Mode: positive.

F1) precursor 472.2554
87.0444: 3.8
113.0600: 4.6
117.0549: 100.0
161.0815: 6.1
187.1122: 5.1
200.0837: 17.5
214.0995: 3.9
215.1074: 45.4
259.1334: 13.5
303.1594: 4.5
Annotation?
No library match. No confident formula. Low-mass fragments fit 161.0815 C7H13O4+, 117.0549 C5H9O3+. RT = 8.2 min

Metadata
Source given for the study: environmental samples
Instrument: Q Exactive
Study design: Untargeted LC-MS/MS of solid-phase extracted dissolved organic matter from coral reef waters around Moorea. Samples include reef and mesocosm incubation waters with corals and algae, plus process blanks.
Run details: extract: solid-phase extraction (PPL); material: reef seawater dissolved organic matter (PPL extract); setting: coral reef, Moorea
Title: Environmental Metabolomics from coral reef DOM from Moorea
